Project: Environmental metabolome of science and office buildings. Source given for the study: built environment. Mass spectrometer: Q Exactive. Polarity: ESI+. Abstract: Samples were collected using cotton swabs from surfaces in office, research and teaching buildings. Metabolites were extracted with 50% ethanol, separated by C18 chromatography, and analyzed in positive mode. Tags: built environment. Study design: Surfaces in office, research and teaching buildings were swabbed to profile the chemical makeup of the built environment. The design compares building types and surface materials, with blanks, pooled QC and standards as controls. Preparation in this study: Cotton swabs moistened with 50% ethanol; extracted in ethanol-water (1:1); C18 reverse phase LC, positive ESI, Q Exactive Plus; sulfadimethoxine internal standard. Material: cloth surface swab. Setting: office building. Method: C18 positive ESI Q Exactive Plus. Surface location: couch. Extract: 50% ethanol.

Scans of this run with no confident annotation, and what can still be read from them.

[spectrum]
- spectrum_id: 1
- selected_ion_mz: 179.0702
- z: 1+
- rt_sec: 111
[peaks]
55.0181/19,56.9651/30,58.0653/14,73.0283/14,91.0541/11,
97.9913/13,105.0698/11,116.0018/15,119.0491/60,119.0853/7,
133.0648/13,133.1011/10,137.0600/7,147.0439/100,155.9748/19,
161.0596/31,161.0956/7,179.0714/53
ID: Ion formula C10H11O3+; adduct and structure open. This scan alone may not settle the call.
Candidates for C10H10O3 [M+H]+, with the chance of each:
Methyl 4-hydroxycinnamate, COC(=O)C=Cc1ccc(O)cc1: 23%
Coniferyl aldehyde, COc1cc(C=CC=O)ccc1O: 16%
3-(3-hydroxy-4-methoxyphenyl)prop-2-enal, COc1ccc(C=CC=O)cc1O: 6%
none of these: 55%
Peaks:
179.0714 = C10H11O3+ precursor
161.0596 = C10H9O2+ loss of H2O
147.0439 = C9H7O2+ loss of CH4O
137.0600 = C8H9O2+ loss of C2H2O
133.0648 = C9H9O+ loss of CH2O2
119.0491 = C8H7O+ loss of C2H4O2
105.0698 = C8H9+ loss of C2H2O3
91.0541 = C7H7+ loss of C3H4O3
73.0283 = C3H5O2+ loss of C7H6O
55.0181 = C3H3O+ loss of C7H8O2

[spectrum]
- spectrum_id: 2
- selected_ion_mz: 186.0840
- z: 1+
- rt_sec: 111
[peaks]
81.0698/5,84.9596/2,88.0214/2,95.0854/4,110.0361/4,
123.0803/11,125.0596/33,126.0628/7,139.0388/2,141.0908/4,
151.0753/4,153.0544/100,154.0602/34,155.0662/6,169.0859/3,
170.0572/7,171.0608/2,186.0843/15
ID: [M+H]+ of C9H12O4; probably 3,4,5-Trimethoxyphenol, COc1cc(O)cc(OC)c1OC or a near isomer. Likely class: Phenols. The selected precursor is its M+1 isotope peak.

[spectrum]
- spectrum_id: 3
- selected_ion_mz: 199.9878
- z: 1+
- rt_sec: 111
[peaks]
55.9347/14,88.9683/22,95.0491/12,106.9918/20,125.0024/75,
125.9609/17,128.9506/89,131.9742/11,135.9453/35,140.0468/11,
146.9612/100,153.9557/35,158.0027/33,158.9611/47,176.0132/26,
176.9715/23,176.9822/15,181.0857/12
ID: Reads as iron adduct ion (FeC5H8N2O3+).

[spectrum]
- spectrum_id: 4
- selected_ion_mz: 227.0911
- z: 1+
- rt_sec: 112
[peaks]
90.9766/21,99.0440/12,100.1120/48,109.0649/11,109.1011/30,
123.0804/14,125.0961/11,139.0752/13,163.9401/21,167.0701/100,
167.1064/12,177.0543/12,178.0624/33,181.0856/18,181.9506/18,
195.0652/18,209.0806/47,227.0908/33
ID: Likely formula C11H14O5 ([M+H]+, ion C11H15O5+).
Peaks:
227.0908 = C11H15O5+ precursor
209.0806 = C11H13O4+ loss of H2O
195.0652 = C10H11O4+ loss of CH4O
181.0856 = C10H13O3+ loss of CH2O2
178.0624 = C10H10O3+•
177.0543 = C10H9O3+ loss of CH6O2
167.0701 = C9H11O3+ loss of C2H4O2
139.0752 = C8H11O2+ loss of C3H4O3
125.0961 = C8H13O+ loss of C3H2O4
123.0804 = C8H11O+ loss of C3H4O4
109.1011 = C8H13+ loss of C3H2O5
109.0649 = C7H9O+ loss of C4H6O4
99.0440 = C5H7O2+ loss of C6H8O3

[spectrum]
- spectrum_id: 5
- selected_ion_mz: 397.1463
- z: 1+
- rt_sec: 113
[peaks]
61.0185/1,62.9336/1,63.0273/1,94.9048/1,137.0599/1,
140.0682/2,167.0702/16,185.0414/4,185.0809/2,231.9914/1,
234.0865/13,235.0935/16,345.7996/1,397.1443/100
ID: Tentatively Dihydrosyringin, COc1cc(CCCO)cc(OC)c1OC1OC(CO)C(O)C(O)C1O or a related isomer (C17H26O9, [M+Na]+).
Candidates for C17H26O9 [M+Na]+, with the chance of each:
Dihydrosyringin, COc1cc(CCCO)cc(OC)c1OC1OC(CO)C(O)C(O)C1O: 41%
none of these: 59%
Peaks:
397.1443 = C17H26NaO9+ precursor
235.0935 = C11H16NaO4+ loss of C6H10O5
234.0865 = C11H15NaO4+•
185.0809 = C9H13O4+
185.0414 = C6H10NaO5+
167.0702 = C9H11O3+
137.0599 = C8H9O2+

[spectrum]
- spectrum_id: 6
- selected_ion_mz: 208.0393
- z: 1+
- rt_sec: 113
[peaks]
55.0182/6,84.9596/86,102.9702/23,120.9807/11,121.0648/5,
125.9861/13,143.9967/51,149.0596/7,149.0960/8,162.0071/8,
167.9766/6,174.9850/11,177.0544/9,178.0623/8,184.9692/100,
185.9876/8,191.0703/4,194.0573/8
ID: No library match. No confident formula. Low-mass fragments fit 55.0182 C3H3O+.

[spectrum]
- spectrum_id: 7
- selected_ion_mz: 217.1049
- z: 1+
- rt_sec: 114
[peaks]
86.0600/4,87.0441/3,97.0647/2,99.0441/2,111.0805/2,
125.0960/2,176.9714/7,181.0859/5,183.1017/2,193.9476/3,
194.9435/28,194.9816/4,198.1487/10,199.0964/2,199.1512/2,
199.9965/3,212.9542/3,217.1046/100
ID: Ion formula probably C9H14N4NaO+. This scan alone may not settle the call.

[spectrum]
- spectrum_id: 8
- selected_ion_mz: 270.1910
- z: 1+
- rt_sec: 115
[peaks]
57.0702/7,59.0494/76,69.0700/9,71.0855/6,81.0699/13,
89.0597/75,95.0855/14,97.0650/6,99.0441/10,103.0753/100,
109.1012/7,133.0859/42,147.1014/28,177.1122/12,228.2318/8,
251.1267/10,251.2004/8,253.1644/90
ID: [M+NH4]+ of C11H24O6, probably 2,5,8,11,14-Pentaoxahexadecan-16-ol, COCCOCCOCCOCCOCCO. Likely class: Organooxygen compounds.
Candidates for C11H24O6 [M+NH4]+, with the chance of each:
2,5,8,11,14-Pentaoxahexadecan-16-ol, COCCOCCOCCOCCOCCO: 87%
none of these: 13%
Peaks:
253.1644 = C11H25O6+ loss of NH3
177.1122 = C8H17O4+ loss of C3H11NO2
147.1014 = C7H15O3+ (piece *CCOCCOCCOC)
133.0859 = C6H13O3+ loss of C5H15NO3
109.1012 = C8H13+ loss of C3H15NO6
103.0753 = C5H11O2+ (piece *CCOCCOC)
99.0441 = C5H7O2+ loss of C6H21NO4
97.0650 = C6H9O+ loss of C5H19NO5
95.0855 = C7H11+ loss of C4H17NO6
89.0597 = C4H9O2+ loss of C7H19NO4
81.0699 = C6H9+ loss of C5H19NO6
71.0855 = C5H11+ loss of C6H17NO6
69.0700 = C5H9+
59.0494 = C3H7O+
57.0702 = C4H9+

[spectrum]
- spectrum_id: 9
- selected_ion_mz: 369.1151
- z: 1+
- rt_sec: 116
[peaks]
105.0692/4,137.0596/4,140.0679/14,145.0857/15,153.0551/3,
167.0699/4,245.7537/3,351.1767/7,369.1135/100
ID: Ion formula probably C15H22NaO9+. This scan alone may not settle the call.
Candidates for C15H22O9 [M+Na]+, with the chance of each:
Deutzioside, CC1=COC(OC2OC(CO)C(O)C(O)C2O)C2C3OC3C(O)C12: 9%
CC(=O)OCC1OC(OC(C)=O)C2OC(C)(C)OC2C1OC(C)=O: 4%
none of these: 87%
Peaks:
369.1135 = C15H22NaO9+ precursor
167.0699 = C9H11O3+
153.0551 = C8H9O3+
145.0857 = C7H13O3+
137.0596 = C8H9O2+
105.0692 = C8H9+

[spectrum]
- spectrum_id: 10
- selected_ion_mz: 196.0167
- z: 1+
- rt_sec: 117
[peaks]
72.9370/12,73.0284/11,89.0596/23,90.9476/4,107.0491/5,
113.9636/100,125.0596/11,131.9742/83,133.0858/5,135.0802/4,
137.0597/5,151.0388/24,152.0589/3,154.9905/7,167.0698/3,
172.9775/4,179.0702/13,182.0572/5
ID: Reads as iron adduct ion (FeC6H10N3O+).

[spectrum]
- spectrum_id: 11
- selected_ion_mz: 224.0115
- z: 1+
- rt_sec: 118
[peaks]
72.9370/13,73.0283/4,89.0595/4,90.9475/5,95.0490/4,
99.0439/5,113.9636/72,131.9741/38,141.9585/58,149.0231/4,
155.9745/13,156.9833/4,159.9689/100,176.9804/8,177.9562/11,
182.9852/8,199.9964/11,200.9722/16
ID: Reads as iron adduct ion (FeC7H10N3O2+).

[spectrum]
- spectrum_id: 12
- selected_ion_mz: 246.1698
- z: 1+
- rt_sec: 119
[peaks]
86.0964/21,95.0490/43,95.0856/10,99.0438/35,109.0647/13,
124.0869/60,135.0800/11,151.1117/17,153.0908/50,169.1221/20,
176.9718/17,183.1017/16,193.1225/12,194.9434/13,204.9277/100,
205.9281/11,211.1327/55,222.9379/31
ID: Ion formula C12H24NO4+; adduct and structure open.
Peaks:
211.1327 = C12H19O3+ loss of H2O + NH3
193.1225 = C12H17O2+ loss of 2 H2O + NH3
183.1017 = C10H15O3+ loss of C2H9NO
169.1221 = C10H17O2+ loss of C2H7NO2
153.0908 = C9H13O2+ loss of C3H11NO2
151.1117 = C10H15O+ loss of C2H9NO3
135.0800 = C9H11O+ loss of C3H13NO3
109.0647 = C7H9O+ loss of C5H15NO3
99.0438 = C5H7O2+ loss of C7H17NO2
95.0856 = C7H11+ loss of C5H13NO4
95.0490 = C6H7O+ loss of C6H17NO3

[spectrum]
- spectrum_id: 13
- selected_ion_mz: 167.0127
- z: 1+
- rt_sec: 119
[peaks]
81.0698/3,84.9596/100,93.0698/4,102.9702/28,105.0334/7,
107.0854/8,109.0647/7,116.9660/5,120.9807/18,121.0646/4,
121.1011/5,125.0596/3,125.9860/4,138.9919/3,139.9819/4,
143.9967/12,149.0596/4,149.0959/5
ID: Likely inorganic or metal-containing ion.

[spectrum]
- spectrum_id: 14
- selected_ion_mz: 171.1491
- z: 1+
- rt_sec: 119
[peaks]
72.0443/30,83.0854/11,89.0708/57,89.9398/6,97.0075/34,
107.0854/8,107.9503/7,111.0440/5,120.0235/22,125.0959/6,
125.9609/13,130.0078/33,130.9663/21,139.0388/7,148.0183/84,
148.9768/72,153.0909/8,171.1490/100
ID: Ion formula C9H19N2O+; adduct and structure open. This scan alone may not settle the call. Some main peaks are unassigned, so the spectrum may be mixed.

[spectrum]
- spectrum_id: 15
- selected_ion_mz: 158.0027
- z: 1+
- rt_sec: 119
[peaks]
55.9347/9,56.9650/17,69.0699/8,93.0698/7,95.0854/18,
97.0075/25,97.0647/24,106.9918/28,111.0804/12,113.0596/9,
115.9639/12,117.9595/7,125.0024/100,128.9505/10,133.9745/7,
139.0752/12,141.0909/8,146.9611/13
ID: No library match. No confident formula.

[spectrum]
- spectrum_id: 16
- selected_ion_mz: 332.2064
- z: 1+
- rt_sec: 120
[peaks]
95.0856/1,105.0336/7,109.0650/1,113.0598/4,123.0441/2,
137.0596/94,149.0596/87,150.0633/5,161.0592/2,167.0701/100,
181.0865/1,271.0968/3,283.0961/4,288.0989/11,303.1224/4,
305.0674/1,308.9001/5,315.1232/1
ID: Likely formula C16H26O6 ([M+NH4]+, ion C16H30NO6+). This scan alone may not settle the call.
Peaks:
167.0701 = C9H11O3+ loss of C7H19NO3
149.0596 = C9H9O2+ loss of C7H21NO4
137.0596 = C8H9O2+ loss of C8H21NO4
113.0598 = C6H9O2+
105.0336 = C7H5O+

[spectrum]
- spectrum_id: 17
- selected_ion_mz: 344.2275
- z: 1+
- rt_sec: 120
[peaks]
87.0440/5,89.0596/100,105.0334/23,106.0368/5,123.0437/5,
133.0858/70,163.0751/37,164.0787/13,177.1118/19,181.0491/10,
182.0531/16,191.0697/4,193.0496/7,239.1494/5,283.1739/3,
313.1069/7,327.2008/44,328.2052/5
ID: [M+NH4]+ of C14H30O8, probably heptaethylene glycol, OCCOCCOCCOCCOCCOCCOCCO. Likely class: Organooxygen compounds.
Candidates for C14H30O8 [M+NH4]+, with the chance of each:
heptaethylene glycol, OCCOCCOCCOCCOCCOCCOCCO: 86%
none of these: 14%
Peaks:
327.2008 = C14H31O8+ loss of NH3
239.1494 = C10H23O6+ (piece *OCCOCCOCCOCCOCCO)
177.1118 = C8H17O4+ (piece *CCOCCOCCOCCO)
163.0751 = C10H11O2+ loss of C4H23NO6
133.0858 = C6H13O3+ (piece *CCOCCOCCO)
123.0437 = C7H7O2+
105.0334 = C7H5O+
89.0596 = C4H9O2+ (piece *CCOCCO)
87.0440 = C4H7O2+

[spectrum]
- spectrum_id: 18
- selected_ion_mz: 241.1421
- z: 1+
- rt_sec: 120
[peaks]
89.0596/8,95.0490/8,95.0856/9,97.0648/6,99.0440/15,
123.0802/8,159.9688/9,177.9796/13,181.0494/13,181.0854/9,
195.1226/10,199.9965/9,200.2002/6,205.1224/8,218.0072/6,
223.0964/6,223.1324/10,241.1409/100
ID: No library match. No confident formula. Mass differences fit H2O to 223.1324. Low-mass fragments fit 123.0802 C8H11O+, 99.0440 C5H7O2+, 97.0648 C6H9O+, 95.0856 C7H11+, 95.0490 C6H7O+, 89.0596 C4H9O2+. Commonly read as 89.0596 (polyethylene glycol unit), though other structures fit.

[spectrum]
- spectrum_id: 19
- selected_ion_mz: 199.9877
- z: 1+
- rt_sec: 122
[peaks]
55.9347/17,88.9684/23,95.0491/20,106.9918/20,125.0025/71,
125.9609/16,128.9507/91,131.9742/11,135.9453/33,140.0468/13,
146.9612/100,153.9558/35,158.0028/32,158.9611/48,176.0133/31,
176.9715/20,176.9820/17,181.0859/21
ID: Reads as iron adduct ion (FeC5H8N2O3+).

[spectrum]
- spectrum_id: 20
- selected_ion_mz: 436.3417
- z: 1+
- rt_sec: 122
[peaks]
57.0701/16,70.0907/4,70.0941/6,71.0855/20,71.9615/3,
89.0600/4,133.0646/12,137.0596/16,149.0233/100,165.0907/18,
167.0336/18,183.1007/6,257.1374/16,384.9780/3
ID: Likely formula C26H42O4 ([M+NH4]+, ion C26H46NO4+). Likely class: Benzene and substituted derivatives.
Candidates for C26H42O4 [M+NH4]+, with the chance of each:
Dinonyl phthalate, CCCCCCCCCOC(=O)c1ccccc1C(=O)OCCCCCCCCC: 11%
Octyl decyl phthalate, CCCCCCCCCCOC(=O)c1ccccc1C(=O)OCCCCCCCC: 5%
1-O-heptyl 2-O-undecyl benzene-1,2-dicarboxylate, CCCCCCCCCCCOC(=O)c1ccccc1C(=O)OCCCCCCC: 4%
bis(2-ethylheptyl) benzene-1,2-dicarboxylate, CCCCCC(CC)COC(=O)c1ccccc1C(=O)OCC(CC)CCCCC: 3%
none of these: 77%
Peaks:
183.1007 = C10H15O3+
167.0336 = C8H7O4+
165.0907 = C10H13O2+
149.0233 = C8H5O3+
137.0596 = C8H9O2+
133.0646 = C9H9O+
71.0855 = C5H11+
57.0701 = C4H9+

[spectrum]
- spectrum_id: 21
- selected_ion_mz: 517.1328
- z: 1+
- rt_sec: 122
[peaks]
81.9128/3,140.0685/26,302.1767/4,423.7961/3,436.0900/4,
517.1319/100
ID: Ion formula probably C23H26NaO12+. This scan alone may not settle the call.

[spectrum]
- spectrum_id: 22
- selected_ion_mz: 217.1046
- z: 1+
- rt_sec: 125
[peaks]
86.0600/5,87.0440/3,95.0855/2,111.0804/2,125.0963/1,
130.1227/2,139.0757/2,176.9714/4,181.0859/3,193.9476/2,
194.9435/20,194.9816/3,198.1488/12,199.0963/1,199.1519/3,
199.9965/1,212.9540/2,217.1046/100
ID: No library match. No confident formula. Low-mass fragments fit 86.0600 C4H8NO+.

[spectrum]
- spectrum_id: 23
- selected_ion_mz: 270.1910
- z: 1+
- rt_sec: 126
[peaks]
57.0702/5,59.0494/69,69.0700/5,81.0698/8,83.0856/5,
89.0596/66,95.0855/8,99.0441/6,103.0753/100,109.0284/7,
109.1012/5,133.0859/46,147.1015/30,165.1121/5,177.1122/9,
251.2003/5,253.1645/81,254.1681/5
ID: [M+NH4]+ of C11H24O6, probably 2,5,8,11,14-Pentaoxahexadecan-16-ol, COCCOCCOCCOCCOCCO. Likely class: Organooxygen compounds.
Candidates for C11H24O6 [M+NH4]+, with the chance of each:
2,5,8,11,14-Pentaoxahexadecan-16-ol, COCCOCCOCCOCCOCCO: 87%
none of these: 13%
Peaks:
253.1645 = C11H25O6+ loss of NH3
177.1122 = C8H17O4+ loss of C3H11NO2
165.1121 = C7H17O4+ loss of C4H11NO2
147.1015 = C7H15O3+ (piece *CCOCCOCCOC)
133.0859 = C6H13O3+ loss of C5H15NO3
109.1012 = C8H13+ loss of C3H15NO6
109.0284 = C6H5O2+ loss of C5H23NO4
103.0753 = C5H11O2+ (piece *CCOCCOC)
99.0441 = C5H7O2+ loss of C6H21NO4
95.0855 = C7H11+ loss of C4H17NO6
89.0596 = C4H9O2+ loss of C7H19NO4
83.0856 = C6H11+ loss of C5H17NO6
81.0698 = C6H9+ loss of C5H19NO6
69.0700 = C5H9+
59.0494 = C3H7O+
57.0702 = C4H9+

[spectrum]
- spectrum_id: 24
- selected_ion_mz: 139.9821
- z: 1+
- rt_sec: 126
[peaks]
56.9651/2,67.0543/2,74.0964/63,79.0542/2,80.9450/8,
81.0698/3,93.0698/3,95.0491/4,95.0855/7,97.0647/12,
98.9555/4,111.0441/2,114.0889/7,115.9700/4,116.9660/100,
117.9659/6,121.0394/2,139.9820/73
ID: Likely inorganic or metal-containing ion. This scan alone may not settle the call.

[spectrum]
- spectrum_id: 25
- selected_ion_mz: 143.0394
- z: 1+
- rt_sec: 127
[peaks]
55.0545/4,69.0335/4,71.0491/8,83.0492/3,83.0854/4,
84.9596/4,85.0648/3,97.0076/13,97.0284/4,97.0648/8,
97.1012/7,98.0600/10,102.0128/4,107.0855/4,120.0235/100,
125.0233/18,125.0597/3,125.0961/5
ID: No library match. No confident formula. Low-mass fragments fit 98.0600 C5H8NO+, 97.0648 C6H9O+, 71.0491 C4H7O+.
